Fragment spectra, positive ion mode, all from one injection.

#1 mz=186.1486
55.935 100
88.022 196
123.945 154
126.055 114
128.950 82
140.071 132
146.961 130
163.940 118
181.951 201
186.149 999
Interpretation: Tentative composition C10H20NO2+. RT 230 s. Energy setting: 30.

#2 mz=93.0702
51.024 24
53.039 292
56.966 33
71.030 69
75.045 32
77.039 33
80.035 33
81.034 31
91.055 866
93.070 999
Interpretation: The ion is C7H9+. RT 230 s. Energy setting: 30.

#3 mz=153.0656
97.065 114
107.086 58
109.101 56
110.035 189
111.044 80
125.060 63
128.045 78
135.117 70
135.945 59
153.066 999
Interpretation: Likely formula C7H8N2O2 ([M+H]+, ion C7H9N2O2+). The spectrum may be mixed. RT 228 s. Energy setting: 30.

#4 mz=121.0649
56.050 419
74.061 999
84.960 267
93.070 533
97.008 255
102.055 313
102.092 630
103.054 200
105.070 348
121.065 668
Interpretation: Tentative composition C8H9O+. This spectrum alone may not be enough to confirm it. The spectrum may be mixed. RT 231 s. Energy setting: 30.

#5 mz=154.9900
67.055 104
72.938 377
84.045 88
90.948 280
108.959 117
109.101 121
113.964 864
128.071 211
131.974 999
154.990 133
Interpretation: Likely inorganic or metal-containing ion. RT 229 s. Energy setting: 30.

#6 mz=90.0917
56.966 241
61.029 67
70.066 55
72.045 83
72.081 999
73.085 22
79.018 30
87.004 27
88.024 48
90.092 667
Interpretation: Mass differences fit H2O to 72.081. Fragments with one fitting formula: 72.081 C4H10N+. The spectrum may be mixed. RT 230 s. Energy setting: 30.

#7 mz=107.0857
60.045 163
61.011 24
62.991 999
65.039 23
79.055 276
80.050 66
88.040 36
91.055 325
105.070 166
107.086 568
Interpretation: The ion is C8H11+. The spectrum may be mixed. RT 229 s. Energy setting: 30.

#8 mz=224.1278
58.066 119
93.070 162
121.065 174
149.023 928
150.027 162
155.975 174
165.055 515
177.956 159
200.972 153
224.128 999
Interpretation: Tentative composition C12H18NO3+. RT 230 s. Energy setting: 30.

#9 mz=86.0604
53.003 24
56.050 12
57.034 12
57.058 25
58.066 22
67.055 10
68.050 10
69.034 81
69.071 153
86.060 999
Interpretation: Mass differences fit NH3 to 69.034. Fragments with one fitting formula: 69.034 C4H5O+, 68.050 C4H6N+. The spectrum may be mixed. RT 232 s. Energy setting: 30.

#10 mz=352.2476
50.963 32
74.097 999 <C4H12N+>
86.097 140 <C5H12N+>
132.102 75 <C6H14NO2+>
Interpretation: Tentative composition C20H34NO4+. RT 232 s. Energy setting: 30.
Structure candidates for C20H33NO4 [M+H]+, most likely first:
- CCN(CC)CC(C)C(C)OC(=O)c1ccc(OCC(C)(C)O)cc1 (in silico) 13%
- 4-(diethylamino)-1-(2,4,6-triethoxyphenyl)butan-1-one, CCOc1cc(OCC)c(C(=O)CCCN(CC)CC)c(OCC)c1 4%
- CCN(CC)CC(C)C(C)OC(=O)c1ccc(OCC(C)CO)cc1 (in silico) 4%
- none of these 79%

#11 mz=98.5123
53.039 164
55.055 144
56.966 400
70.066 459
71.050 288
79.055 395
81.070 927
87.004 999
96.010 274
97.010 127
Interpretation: No annotation. The spectrum may be mixed. RT 229 s. Energy setting: 30.

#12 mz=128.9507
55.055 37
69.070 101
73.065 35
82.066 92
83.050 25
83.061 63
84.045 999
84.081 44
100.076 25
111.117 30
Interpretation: No confident match or formula. The spectrum may be mixed. RT 232 s. Energy setting: 30.

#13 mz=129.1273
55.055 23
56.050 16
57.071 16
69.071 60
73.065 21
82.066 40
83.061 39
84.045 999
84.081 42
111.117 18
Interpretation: Tentative composition C8H17O+. Another ion of the same compound would help confirm this. Much of the strong signal is not assigned to this ion. The spectrum may be mixed. RT 229 s. Energy setting: 30.

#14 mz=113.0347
68.050 64
70.029 235 <C3H4NO+ (loss of HNCO)>
70.066 34
72.938 54
86.060 24
90.948 26
91.058 67
96.008 144 <C4H2NO2+ (loss of NH3)>
96.045 27
113.035 999 <precursor>
Interpretation: Tentatively Uracil, O=c1cc[nH]c(=O)[nH]1 (C4H4N2O2, [M+H]+). RT 230 s. Energy setting: 30.
Structure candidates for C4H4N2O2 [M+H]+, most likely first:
- Uracil, O=c1cc[nH]c(=O)[nH]1 56%
- none of these 44%

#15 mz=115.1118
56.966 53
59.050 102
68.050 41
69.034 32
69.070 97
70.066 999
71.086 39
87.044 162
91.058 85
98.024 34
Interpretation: Fragments with one fitting formula: 70.066 C4H8N+, 69.070 C5H9+. Possible markers: 70.066 (proline immonium). The spectrum may be mixed. RT 231 s. Energy setting: 30.

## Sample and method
Organism or sample type: Mus musculus
Instrument: Thermo Q Exactive Orbitrap
Sample: strain: C57BL/6; method: positive mode; time: day 21 after surgery; material: kidney; treatment: unilateral ischemia-reperfusion (UIR); surgery: UIR
Title: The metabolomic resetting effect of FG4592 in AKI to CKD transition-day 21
